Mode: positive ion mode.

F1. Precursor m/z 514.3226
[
Peak: 117.0548, Intensity: 100 C5H9O3+
Peak: 143.1064, Intensity: 19 C8H15O2+
Peak: 131.0706, Intensity: 15 C6H11O3+
Peak: 296.2370, Intensity: 14
Peak: 95.0856, Intensity: 9 C7H11+
Peak: 161.0811, Intensity: 7 C7H13O4+
Peak: 135.0807, Intensity: 7 C9H11O+
Peak: 242.9795, Intensity: 7
Peak: 107.0857, Intensity: 7 C8H11+
Peak: 89.0599, Intensity: 7 C4H9O2+
Peak: 119.0855, Intensity: 7 C9H11+
Peak: 147.0806, Intensity: 7 C10H11O+
Peak: 93.0700, Intensity: 7 C7H9+
Peak: 133.1015, Intensity: 7 C10H13+
]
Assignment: C23H48NO11+; most likely C23H44O11 as [M+NH4]+. No structure assigned. Likely class: Carboxylic acids and derivatives. Retention time: 516 s.

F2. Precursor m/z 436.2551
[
Peak: 201.1123, Intensity: 100 C10H17O4+
Peak: 259.1542, Intensity: 88 C13H23O5+
Peak: 111.0442, Intensity: 68 C6H7O2+
Peak: 215.1280, Intensity: 55 C11H19O4+
Peak: 187.0967, Intensity: 48 C9H15O4+
Peak: 129.0547, Intensity: 42 C6H9O3+
Peak: 183.1022, Intensity: 28 C10H15O3+
Peak: 401.2224, Intensity: 28
Peak: 143.0705, Intensity: 27 C7H11O3+
Peak: 161.0813, Intensity: 24 C7H13O4+
Peak: 101.0598, Intensity: 21 C5H9O2+
Peak: 241.1431, Intensity: 17 C13H21O4+
Peak: 419.2055, Intensity: 15
Peak: 115.0755, Intensity: 14 C6H11O2+
]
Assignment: [M+NH4]+ of C20H34O9; probably (AA-BD)2 linear, O=C(O)CCCCC(=O)OCCCCOC(=O)CCCCC(=O)OCCCCO or a near isomer. Retention time: 517 s.

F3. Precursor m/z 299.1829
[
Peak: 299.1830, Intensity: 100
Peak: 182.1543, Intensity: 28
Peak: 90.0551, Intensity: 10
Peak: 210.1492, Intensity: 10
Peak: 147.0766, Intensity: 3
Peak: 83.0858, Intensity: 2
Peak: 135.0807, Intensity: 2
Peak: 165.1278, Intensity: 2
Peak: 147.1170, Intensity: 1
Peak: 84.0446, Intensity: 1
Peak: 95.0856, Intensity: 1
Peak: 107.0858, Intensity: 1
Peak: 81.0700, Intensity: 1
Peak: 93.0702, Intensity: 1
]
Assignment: Composition C14H28NaO5+; not identified further. Another ion of the same compound would help confirm this. Retention time: 519 s.

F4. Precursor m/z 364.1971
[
Peak: 101.0599, Intensity: 100 C5H9O2+
Peak: 201.1122, Intensity: 14 C10H17O4+
Peak: 187.0968, Intensity: 13 C9H15O4+
Peak: 111.0442, Intensity: 6 C6H7O2+
Peak: 347.1863, Intensity: 5
Peak: 129.0549, Intensity: 4 C6H9O3+
Peak: 241.1800, Intensity: 4 C14H25O3+
Peak: 329.1756, Intensity: 4
Peak: 140.0377, Intensity: 3
Peak: 287.1508, Intensity: 3
]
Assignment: Ion formula probably C16H30NO8+. A better scan would help confirm this. Retention time: 520 s.

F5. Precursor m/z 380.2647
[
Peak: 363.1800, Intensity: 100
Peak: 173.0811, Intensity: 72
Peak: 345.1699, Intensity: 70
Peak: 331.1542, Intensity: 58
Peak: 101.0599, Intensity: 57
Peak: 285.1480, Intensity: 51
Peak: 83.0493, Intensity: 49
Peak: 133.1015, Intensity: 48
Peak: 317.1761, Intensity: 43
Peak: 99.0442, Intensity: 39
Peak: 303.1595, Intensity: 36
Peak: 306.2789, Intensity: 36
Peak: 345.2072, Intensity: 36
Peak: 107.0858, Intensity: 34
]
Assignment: Ion formula probably C18H38NO7+. Retention time: 524 s.

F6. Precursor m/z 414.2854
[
Peak: 207.1018, Intensity: 100 C12H15O3+
Peak: 414.2860, Intensity: 33 C22H40NO6+ precursor
Peak: 313.1646, Intensity: 28 C16H25O6+
Peak: 121.0650, Intensity: 25 C8H9O+
Peak: 87.0442, Intensity: 22 C4H7O2+
Peak: 177.1276, Intensity: 19 C12H17O+
Peak: 263.1637, Intensity: 10
Peak: 365.1558, Intensity: 5
Peak: 163.0756, Intensity: 5 C10H11O2+
Peak: 347.1863, Intensity: 5
Peak: 107.0857, Intensity: 4 C8H11+
Peak: 81.0701, Intensity: 4 C6H9+
Peak: 145.1015, Intensity: 4 C11H13+
Peak: 133.0860, Intensity: 4
]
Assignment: C22H40NO6+; most likely C22H36O6 as [M+NH4]+. No structure assigned. Retention time: 529 s.
Possible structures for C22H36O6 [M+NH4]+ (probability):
- 16% CCOCCOCCOCCOC(=O)CCc1cc(C)c(O)c(C(C)(C)C)c1 (in silico)
- 84% something else

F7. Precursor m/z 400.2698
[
Peak: 207.1019, Intensity: 100 C12H15O3+
Peak: 313.1644, Intensity: 35 C16H25O6+ loss of C5H13N
Peak: 121.0649, Intensity: 21 C8H9O+
Peak: 87.0442, Intensity: 21 C4H7O2+
Peak: 177.1276, Intensity: 20 C12H17O+
Peak: 400.2706, Intensity: 13 C21H38NO6+ precursor
Peak: 263.1644, Intensity: 13
Peak: 163.0757, Intensity: 4 C10H11O2+
Peak: 365.1958, Intensity: 4
Peak: 305.1747, Intensity: 4
Peak: 133.0863, Intensity: 3
Peak: 351.1812, Intensity: 2
Peak: 219.1383, Intensity: 2
Peak: 333.1706, Intensity: 2
]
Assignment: [M+NH4]+ of C21H34O6; best candidate, uncertain: COCCOCCOCCOC(=O)CCc1cc(C)c(O)c(C(C)(C)C)c1. Retention time: 529 s.
Possible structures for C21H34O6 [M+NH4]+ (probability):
- 53% COCCOCCOCCOC(=O)CCc1cc(C)c(O)c(C(C)(C)C)c1
- 47% something else

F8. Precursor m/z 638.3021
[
Peak: 155.0705, Intensity: 100 C8H11O3+
Peak: 87.0443, Intensity: 23 C4H7O2+
Peak: 259.1178, Intensity: 21 C12H19O6+
Peak: 173.0811, Intensity: 16 C8H13O4+
Peak: 241.1073, Intensity: 13 C12H17O5+
Peak: 345.1548, Intensity: 12 C16H25O8+
Peak: 191.0918, Intensity: 6 C8H15O5+
Peak: 363.1657, Intensity: 5 C16H27O9+
Peak: 277.1282, Intensity: 5 C12H21O7+
Peak: 105.0549, Intensity: 4 C4H9O3+
Peak: 431.1915, Intensity: 3
Peak: 449.2026, Intensity: 2
]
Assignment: [M+NH4]+ of C28H44O15, probably CC(O)CC(=O)OC(C)CC(=O)OC(C)CC(=O)OC(C)CC(=O)OC(C)CC(=O)OC(C)CC(=O)OC(C)CC(=O)O. Likely class: Carboxylic acids and derivatives. Retention time: 529 s.
Possible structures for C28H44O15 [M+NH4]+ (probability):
- 75% CC(O)CC(=O)OC(C)CC(=O)OC(C)CC(=O)OC(C)CC(=O)OC(C)CC(=O)OC(C)CC(=O)OC(C)CC(=O)O
- 25% something else

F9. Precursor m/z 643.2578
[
Peak: 643.2578, Intensity: 100 C28H44NaO15+ precursor
Peak: 281.0997, Intensity: 41 C12H18NaO6+
Peak: 367.1368, Intensity: 27 C16H24NaO8+
Peak: 195.0631, Intensity: 26 C8H12NaO4+
Peak: 453.1726, Intensity: 14 C20H30NaO10+
Peak: 385.1476, Intensity: 12 C16H26NaO9+
Peak: 299.1100, Intensity: 12 C12H20NaO7+
Peak: 213.0739, Intensity: 9 C8H14NaO5+
Peak: 539.2114, Intensity: 9
Peak: 471.1834, Intensity: 7 C20H32NaO11+
Peak: 557.2225, Intensity: 6
Peak: 518.4962, Intensity: 2
Peak: 500.4783, Intensity: 2
Peak: 242.9778, Intensity: 2
]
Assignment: [M+Na]+ of C28H44O15, probably CC(O)CC(=O)OC(C)CC(=O)OC(C)CC(=O)OC(C)CC(=O)OC(C)CC(=O)OC(C)CC(=O)OC(C)CC(=O)O. Likely class: Carboxylic acids and derivatives. Retention time: 530 s.
Possible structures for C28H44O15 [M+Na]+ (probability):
- 79% CC(O)CC(=O)OC(C)CC(=O)OC(C)CC(=O)OC(C)CC(=O)OC(C)CC(=O)OC(C)CC(=O)OC(C)CC(=O)O
- 21% something else

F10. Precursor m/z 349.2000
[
Peak: 349.2010, Intensity: 100 C20H29O5+ precursor
Peak: 257.1539, Intensity: 90 C17H21O2+ loss of C3H8O3
Peak: 331.1906, Intensity: 72 C20H27O4+ loss of H2O
Peak: 219.1019, Intensity: 51 C13H15O3+
Peak: 203.1070, Intensity: 49 C13H15O2+
Peak: 285.1853, Intensity: 48 C19H25O2+ loss of CH2O2 + H2O
Peak: 313.1799, Intensity: 43 C20H25O3+ loss of 2 H2O
Peak: 229.1229, Intensity: 40 C15H17O2+
Peak: 211.1482, Intensity: 38 C16H19+
Peak: 275.1645, Intensity: 37 C17H23O3+ loss of C3H6O2
Peak: 193.0865, Intensity: 35 C11H13O3+
Peak: 107.0856, Intensity: 34 C8H11+
Peak: 271.1694, Intensity: 34 C18H23O2+ loss of C2H6O3
Peak: 221.1168, Intensity: 33 C13H17O3+
]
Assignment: C20H29O5+; most likely C20H28O5 as [M+H]+. No structure assigned. Retention time: 532 s.

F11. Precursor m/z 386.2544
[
Peak: 207.1019, Intensity: 100 C12H15O3+
Peak: 177.1276, Intensity: 55 C12H17O+
Peak: 133.1013, Intensity: 51 C10H13+
Peak: 87.0443, Intensity: 38 C4H7O2+
Peak: 121.0650, Intensity: 36 C8H9O+
Peak: 263.1643, Intensity: 21
Peak: 161.0963, Intensity: 19 C11H13O+
Peak: 313.1645, Intensity: 18 C16H25O6+ loss of C4H11N
Peak: 179.1069, Intensity: 15 C11H15O2+
Peak: 158.0814, Intensity: 14 C7H12NO3+
Peak: 163.0757, Intensity: 13 C10H11O2+
Peak: 151.1119, Intensity: 13 C10H15O+
Peak: 91.0544, Intensity: 12 C7H7+
Peak: 176.0921, Intensity: 11 C7H14NO4+
]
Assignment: Tentatively Cc1cc(CCC(=O)OCCOCCOCCO)cc(C(C)(C)C)c1O or a related isomer (C20H32O6, [M+NH4]+). Retention time: 534 s.
Possible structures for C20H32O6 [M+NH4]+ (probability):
- 37% Cc1cc(CCC(=O)OCCOCCOCCO)cc(C(C)(C)C)c1O
- 63% something else

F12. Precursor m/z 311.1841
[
Peak: 311.1835, Intensity: 100 C15H28NaO5+ precursor
Peak: 183.0631, Intensity: 37 C7H12NaO4+
Peak: 129.0548, Intensity: 13 C6H9O3+
Peak: 101.0599, Intensity: 12 C5H9O2+
Peak: 279.1600, Intensity: 9
Peak: 261.1490, Intensity: 8
Peak: 233.1538, Intensity: 8 C15H21O2+ loss of H7NaO3
Peak: 109.0650, Intensity: 7 C7H9O+
Peak: 173.0963, Intensity: 4 C12H13O+
Peak: 95.0857, Intensity: 4 C7H11+
Peak: 201.1279, Intensity: 4 C14H17O+
Peak: 107.0857, Intensity: 4 C8H11+
Peak: 93.0699, Intensity: 4 C7H9+
Peak: 81.0702, Intensity: 4 C6H9+
]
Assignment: Ion formula probably C15H28NaO5+. Another ion of the same compound would help confirm this. Retention time: 534 s.

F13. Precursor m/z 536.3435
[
Peak: 291.1956, Intensity: 100 C18H27O3+
Peak: 305.2112, Intensity: 44
Peak: 123.0806, Intensity: 23 C8H11O+
Peak: 323.2226, Intensity: 23
Peak: 273.1852, Intensity: 22 C18H25O2+
Peak: 109.0651, Intensity: 22 C7H9O+
Peak: 127.0756, Intensity: 20 C7H11O2+
Peak: 149.0963, Intensity: 12 C10H13O+
Peak: 251.1641, Intensity: 11 C15H23O3+
Peak: 159.1167, Intensity: 10 C12H15+
Peak: 219.1380, Intensity: 10 C14H19O2+
Peak: 81.0701, Intensity: 9 C6H9+
Peak: 121.1015, Intensity: 9 C9H13+
Peak: 99.0807, Intensity: 9 C6H11O+
]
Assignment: C26H50NO10+; most likely C26H46O10 as [M+NH4]+. No structure assigned. Retention time: 535 s.

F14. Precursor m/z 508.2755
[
Peak: 101.0599, Intensity: 100 C5H9O2+
Peak: 245.1385, Intensity: 76 C12H21O5+
Peak: 287.1493, Intensity: 44 C14H23O6+
Peak: 111.0442, Intensity: 42 C6H7O2+
Peak: 187.0975, Intensity: 34 C9H15O4+
Peak: 362.3266, Intensity: 28
Peak: 173.0958, Intensity: 22 C12H13O+
Peak: 129.0549, Intensity: 22 C6H9O3+
Peak: 169.0865, Intensity: 21 C9H13O3+
Peak: 115.0392, Intensity: 18 C5H7O3+
Peak: 295.2276, Intensity: 17 C18H31O3+
Peak: 95.0854, Intensity: 17 C7H11+
Peak: 120.1020, Intensity: 16
Peak: 107.0856, Intensity: 15 C8H11+
]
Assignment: C23H42NO11+; most likely C23H38O11 as [M+NH4]+. No structure assigned. Retention time: 535 s.

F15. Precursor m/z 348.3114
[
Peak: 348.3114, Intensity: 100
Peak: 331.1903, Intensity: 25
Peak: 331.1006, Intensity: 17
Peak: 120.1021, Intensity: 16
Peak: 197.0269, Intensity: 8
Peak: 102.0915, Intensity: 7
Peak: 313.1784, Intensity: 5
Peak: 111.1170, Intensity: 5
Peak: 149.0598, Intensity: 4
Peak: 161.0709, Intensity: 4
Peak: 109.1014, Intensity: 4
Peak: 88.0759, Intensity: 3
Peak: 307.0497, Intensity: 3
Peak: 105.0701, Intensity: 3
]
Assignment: C19H42NO4+; most likely C19H42NO4 as [M]+. No structure assigned. Retention time: 538 s.

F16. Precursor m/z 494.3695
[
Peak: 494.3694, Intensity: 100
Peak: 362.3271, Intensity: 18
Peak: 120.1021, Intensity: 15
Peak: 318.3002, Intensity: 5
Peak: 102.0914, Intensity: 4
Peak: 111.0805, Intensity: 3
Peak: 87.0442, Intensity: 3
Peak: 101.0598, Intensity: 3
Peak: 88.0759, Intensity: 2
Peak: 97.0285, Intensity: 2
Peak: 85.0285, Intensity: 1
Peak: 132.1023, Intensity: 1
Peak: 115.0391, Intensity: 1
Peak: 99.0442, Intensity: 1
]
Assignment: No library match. Ranked ion formulas (unconfirmed): C25H52NO8+ (score 0.83, explains 100%). Assuming C25H52NO8+: main product ions: 362.3271 C20H44NO4+, 318.3002 C18H40NO3+, 115.0391 C5H7O3+, 111.0805 C7H11O+, 101.0598 C5H9O2+, 99.0442 C5H7O2+, 97.0285 C5H5O2+, 87.0442 C4H7O2+, 85.0285 C4H5O2+. Neutral losses: C5H8O4 to 362.3271. Retention time: 539 s.

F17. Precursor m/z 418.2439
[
Peak: 337.2016, Intensity: 100 C19H29O5+ loss of CH7NO3
Peak: 117.0548, Intensity: 99 C5H9O3+
Peak: 273.1485, Intensity: 44 C17H21O3+
Peak: 373.1860, Intensity: 37 C18H29O8+ loss of C2H7N
Peak: 187.0968, Intensity: 32 C9H15O4+
Peak: 418.2377, Intensity: 31
Peak: 111.0443, Intensity: 27 C6H7O2+
Peak: 383.1847, Intensity: 26
Peak: 81.0701, Intensity: 24 C6H9+
Peak: 109.1014, Intensity: 22 C8H13+
Peak: 121.1014, Intensity: 22 C9H13+
Peak: 107.0856, Intensity: 21 C8H11+
Peak: 133.1016, Intensity: 20 C10H13+
Peak: 153.0913, Intensity: 20 C9H13O2+
]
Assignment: C20H36NO8+; most likely C20H32O8 as [M+NH4]+. No structure assigned. A better scan would help confirm this. Retention time: 541 s.

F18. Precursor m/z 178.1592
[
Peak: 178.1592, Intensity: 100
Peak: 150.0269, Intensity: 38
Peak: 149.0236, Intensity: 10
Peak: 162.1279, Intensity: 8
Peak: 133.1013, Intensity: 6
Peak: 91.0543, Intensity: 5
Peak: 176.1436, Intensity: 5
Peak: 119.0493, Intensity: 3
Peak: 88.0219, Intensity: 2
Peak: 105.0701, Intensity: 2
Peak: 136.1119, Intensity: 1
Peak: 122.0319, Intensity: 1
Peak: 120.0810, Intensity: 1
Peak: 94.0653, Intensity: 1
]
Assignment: Composition C12H20N+; not identified further. Retention time: 542 s.

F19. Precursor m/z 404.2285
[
Peak: 373.1862, Intensity: 100 C18H29O8+ loss of CH5N
Peak: 187.0968, Intensity: 57 C9H15O4+
Peak: 111.0443, Intensity: 22 C6H7O2+
Peak: 387.1056, Intensity: 22
Peak: 130.0292, Intensity: 18
Peak: 129.0546, Intensity: 14 C6H9O3+
Peak: 109.0652, Intensity: 12 C7H9O+
Peak: 81.0701, Intensity: 12 C6H9+
Peak: 169.0863, Intensity: 11 C9H13O3+
Peak: 93.0700, Intensity: 11 C7H9+
Peak: 369.1676, Intensity: 10
Peak: 107.0859, Intensity: 10 C8H11+
Peak: 135.0806, Intensity: 10 C9H11O+
Peak: 149.0963, Intensity: 10 C10H13O+
]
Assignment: Ion formula probably C19H34NO8+. Retention time: 542 s.

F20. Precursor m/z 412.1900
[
Peak: 217.1227, Intensity: 100 C14H17O2+
Peak: 161.0601, Intensity: 20 C10H9O2+
Peak: 202.9121, Intensity: 19
Peak: 167.0259, Intensity: 18 C9H8ClO+
Peak: 143.0260, Intensity: 11 C7H8ClO+
Peak: 227.0838, Intensity: 10 C12H16ClO2+
Peak: 115.0311, Intensity: 10 C6H8Cl+
Peak: 79.0545, Intensity: 8 C6H7+
Peak: 75.0000, Intensity: 6 C3H4Cl+
Peak: 185.0363, Intensity: 6 C9H10ClO2+
Peak: 101.0599, Intensity: 5 C5H9O2+
Peak: 363.1806, Intensity: 5
Peak: 331.1279, Intensity: 4
Peak: 210.1862, Intensity: 4 C13H24NO+
]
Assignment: C21H31ClNO5+; most likely C21H27ClO5 as [M+NH4]+. No structure assigned. Retention time: 544 s.

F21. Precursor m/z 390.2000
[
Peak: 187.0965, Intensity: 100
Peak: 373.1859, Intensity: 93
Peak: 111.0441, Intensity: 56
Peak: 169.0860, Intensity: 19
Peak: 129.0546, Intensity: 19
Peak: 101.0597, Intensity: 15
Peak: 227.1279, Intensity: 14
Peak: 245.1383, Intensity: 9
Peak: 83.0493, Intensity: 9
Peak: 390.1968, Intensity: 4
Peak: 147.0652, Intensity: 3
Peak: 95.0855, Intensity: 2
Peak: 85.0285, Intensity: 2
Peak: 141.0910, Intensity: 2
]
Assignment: Ion formula probably C22H29O6+. What was isolated is the M+1 isotope of that ion. Retention time: 545 s.

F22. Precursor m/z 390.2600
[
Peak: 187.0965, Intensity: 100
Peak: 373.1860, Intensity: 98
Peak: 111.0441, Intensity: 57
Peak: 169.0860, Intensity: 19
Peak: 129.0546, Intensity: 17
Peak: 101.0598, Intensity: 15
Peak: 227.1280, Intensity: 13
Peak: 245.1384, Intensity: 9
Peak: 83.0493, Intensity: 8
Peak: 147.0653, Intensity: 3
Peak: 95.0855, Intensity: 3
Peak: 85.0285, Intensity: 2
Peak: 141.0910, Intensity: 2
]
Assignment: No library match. No confident formula. Fragments with one fitting formula: 129.0546 C6H9O3+, 111.0441 C6H7O2+, 101.0598 C5H9O2+, 83.0493 C5H7O+. Retention time: 545 s.

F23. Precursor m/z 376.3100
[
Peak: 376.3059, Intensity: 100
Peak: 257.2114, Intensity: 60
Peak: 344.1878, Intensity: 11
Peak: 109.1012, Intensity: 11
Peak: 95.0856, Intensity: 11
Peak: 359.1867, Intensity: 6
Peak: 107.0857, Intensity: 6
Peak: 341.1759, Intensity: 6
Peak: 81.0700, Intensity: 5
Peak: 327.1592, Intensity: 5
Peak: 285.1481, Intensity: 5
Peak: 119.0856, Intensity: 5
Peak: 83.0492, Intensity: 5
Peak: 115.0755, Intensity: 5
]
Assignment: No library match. No confident formula. Fragments with one fitting formula: 119.0856 C9H11+, 115.0755 C6H11O2+, 109.1012 C8H13+, 107.0857 C8H11+, 95.0856 C7H11+, 83.0492 C5H7O+, 81.0700 C6H9+. Retention time: 548 s.

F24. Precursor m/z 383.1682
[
Peak: 383.1683, Intensity: 100 C17H28NaO8+ precursor
Peak: 283.1154, Intensity: 46 C12H20NaO6+
Peak: 183.0631, Intensity: 23 C7H12NaO4+
Peak: 201.1123, Intensity: 15 C10H17O4+
Peak: 223.0946, Intensity: 11 C10H16NaO4+
Peak: 111.0443, Intensity: 9 C6H7O2+
Peak: 115.0756, Intensity: 7 C6H11O2+
Peak: 323.1471, Intensity: 7 C15H24NaO6+ loss of C2H4O2
Peak: 269.0996, Intensity: 6 C11H18NaO6+
Peak: 169.0475, Intensity: 4 C6H10NaO4+
Peak: 143.0706, Intensity: 4 C7H11O3+
Peak: 101.0599, Intensity: 3 C5H9O2+
Peak: 129.0548, Intensity: 3 C6H9O3+
Peak: 95.0857, Intensity: 2
]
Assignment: Ion formula probably C17H28NaO8+. Retention time: 548 s.

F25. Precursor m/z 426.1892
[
Peak: 187.0967, Intensity: 100 C9H15O4+
Peak: 263.1046, Intensity: 59 C12H20ClO4+
Peak: 111.0442, Intensity: 32 C6H7O2+
Peak: 129.0547, Intensity: 22 C6H9O3+
Peak: 101.0598, Intensity: 13 C5H9O2+
Peak: 147.0654, Intensity: 5 C6H11O4+
Peak: 83.0493, Intensity: 4
Peak: 169.0862, Intensity: 3
Peak: 223.0736, Intensity: 2
]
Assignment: C18H33ClNO8+; most likely C18H29ClO8 as [M+NH4]+. No structure assigned. Another ion of the same compound would help confirm this. Retention time: 550 s.

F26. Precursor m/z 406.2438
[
Peak: 201.1120, Intensity: 100 C10H17O4+
Peak: 353.2122, Intensity: 99
Peak: 109.0651, Intensity: 73 C7H9O+
Peak: 335.2014, Intensity: 61
Peak: 90.0549, Intensity: 51
Peak: 131.0859, Intensity: 48 C10H11+
Peak: 157.1016, Intensity: 48 C12H13+
Peak: 389.1967, Intensity: 43
Peak: 145.1013, Intensity: 43 C11H13+
Peak: 371.1833, Intensity: 42
Peak: 97.0651, Intensity: 40 C6H9O+
Peak: 107.0860, Intensity: 39 C8H11+
Peak: 183.1165, Intensity: 38 C14H15+
Peak: 159.1170, Intensity: 37 C12H15+
]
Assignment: Composition C19H36NO8+; not identified further. A better scan would help confirm this. Retention time: 552 s.

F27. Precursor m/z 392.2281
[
Peak: 115.0755, Intensity: 100 C6H11O2+
Peak: 129.0912, Intensity: 78 C7H13O2+
Peak: 375.1765, Intensity: 46
Peak: 301.1794, Intensity: 41
Peak: 361.2022, Intensity: 38
Peak: 357.2077, Intensity: 36
Peak: 201.1123, Intensity: 35 C10H17O4+
Peak: 375.2264, Intensity: 34
Peak: 343.1547, Intensity: 32
Peak: 147.1021, Intensity: 30 C7H15O3+
Peak: 119.0857, Intensity: 29 C9H11+
Peak: 149.0238, Intensity: 29 C8H5O3+
Peak: 379.2138, Intensity: 28
Peak: 133.1014, Intensity: 26 C10H13+
]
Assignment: Ion formula probably C18H34NO8+. Retention time: 553 s.

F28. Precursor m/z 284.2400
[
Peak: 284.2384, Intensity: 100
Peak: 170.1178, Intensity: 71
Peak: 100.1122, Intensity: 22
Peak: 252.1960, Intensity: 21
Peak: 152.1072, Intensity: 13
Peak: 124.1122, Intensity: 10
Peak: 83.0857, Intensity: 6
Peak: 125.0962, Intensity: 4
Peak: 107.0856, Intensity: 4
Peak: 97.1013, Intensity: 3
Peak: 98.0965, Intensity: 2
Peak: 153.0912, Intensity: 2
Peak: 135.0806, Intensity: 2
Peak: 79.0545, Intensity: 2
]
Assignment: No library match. No confident formula. Fragments with one fitting formula: 124.1122 C8H14N+, 100.1122 C6H14N+, 83.0857 C6H11+. Retention time: 553 s.

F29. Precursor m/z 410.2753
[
Peak: 187.0967, Intensity: 100 C9H15O4+
Peak: 155.0706, Intensity: 21 C8H11O3+
Peak: 111.0443, Intensity: 12 C6H7O2+
Peak: 89.0599, Intensity: 9 C4H9O2+
Peak: 101.0597, Intensity: 7 C5H9O2+
Peak: 361.1641, Intensity: 7
Peak: 305.1588, Intensity: 7
Peak: 81.0701, Intensity: 7 C6H9+
Peak: 107.0854, Intensity: 7 C8H11+
Peak: 131.0857, Intensity: 7 C10H11+
Peak: 145.1017, Intensity: 6 C11H13+
Peak: 133.1015, Intensity: 6 C10H13+
Peak: 95.0855, Intensity: 6 C7H11+
Peak: 115.0755, Intensity: 6 C6H11O2+
]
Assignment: Tentatively CCCCCOCCOCCOCCOCCOC(=O)CCCCC(=O)O or a related isomer (C19H36O8, [M+NH4]+). Retention time: 554 s.

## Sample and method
Source given for the study: environmental samples
Acquired on: Q Exactive
Study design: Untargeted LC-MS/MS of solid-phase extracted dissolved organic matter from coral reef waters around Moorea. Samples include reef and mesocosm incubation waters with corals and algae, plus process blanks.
Extract: solid-phase extraction (PPL)
Material: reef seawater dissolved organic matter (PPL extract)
Setting: coral reef, Moorea
Title: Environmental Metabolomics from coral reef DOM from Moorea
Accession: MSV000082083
